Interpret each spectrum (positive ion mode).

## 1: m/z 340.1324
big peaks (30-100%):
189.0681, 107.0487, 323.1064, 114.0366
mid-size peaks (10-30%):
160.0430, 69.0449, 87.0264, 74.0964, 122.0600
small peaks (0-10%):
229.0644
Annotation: Small ions: 122.0600 C7H8NO+, 107.0487 C7H7O+, 74.0964 C4H12N+, 69.0449 C3H5N2+. Retention time: 677 s.

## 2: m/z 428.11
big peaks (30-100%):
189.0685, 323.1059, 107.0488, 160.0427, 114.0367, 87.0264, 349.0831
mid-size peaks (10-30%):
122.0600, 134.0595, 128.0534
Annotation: Small ions: 122.0600 C7H8NO+, 107.0488 C7H7O+. Retention time: 679 s.

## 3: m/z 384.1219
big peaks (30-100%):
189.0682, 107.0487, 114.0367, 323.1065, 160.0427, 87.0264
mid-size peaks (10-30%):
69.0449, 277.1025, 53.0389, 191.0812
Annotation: Small ions: 107.0487 C7H7O+, 69.0449 C3H5N2+, 53.0389 C4H5+. Retention time: 683 s.

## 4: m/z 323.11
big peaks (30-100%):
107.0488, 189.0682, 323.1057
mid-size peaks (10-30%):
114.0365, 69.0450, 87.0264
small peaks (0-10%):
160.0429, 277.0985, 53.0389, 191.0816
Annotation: Small ions: 107.0488 C7H7O+, 69.0450 C3H5N2+, 53.0389 C4H5+. Retention time: 676 s.

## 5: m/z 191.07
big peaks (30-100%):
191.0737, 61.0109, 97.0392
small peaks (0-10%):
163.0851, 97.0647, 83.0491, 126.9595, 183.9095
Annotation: Small ions: 97.0647 C6H9O+, 97.0392 C4H5N2O+, 83.0491 C5H7O+. Retention time: 671 s.

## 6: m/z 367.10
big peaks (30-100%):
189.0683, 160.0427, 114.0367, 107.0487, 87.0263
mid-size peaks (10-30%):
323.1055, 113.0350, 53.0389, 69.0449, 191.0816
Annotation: Small ions: 113.0350 C4H5N2O2+, 107.0487 C7H7O+, 69.0449 C3H5N2+, 53.0389 C4H5+. Retention time: 672 s.

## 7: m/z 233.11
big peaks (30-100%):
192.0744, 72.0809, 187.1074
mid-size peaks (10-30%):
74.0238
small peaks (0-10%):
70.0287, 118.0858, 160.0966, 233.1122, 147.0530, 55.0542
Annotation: Small ions: 118.0858 C5H12NO2+, 72.0809 C4H10N+. Retention time: 638 s.

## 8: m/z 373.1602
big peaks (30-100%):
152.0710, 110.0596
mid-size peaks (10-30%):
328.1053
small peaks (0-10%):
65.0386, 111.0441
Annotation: Small ions: 152.0710 C8H10NO2+, 110.0596 C6H8NO+. Retention time: 635 s.

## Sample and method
Species: Homo sapiens
Mass spectrometer: Q Exactive
Run details: smoking: ExSmoker; method: pHILIC, Q Exactive, positive mode MS/MS; material: urine; clinical group: resistant hypertension patients; extract: chloroform/methanol/water (1:3:1)
Dataset: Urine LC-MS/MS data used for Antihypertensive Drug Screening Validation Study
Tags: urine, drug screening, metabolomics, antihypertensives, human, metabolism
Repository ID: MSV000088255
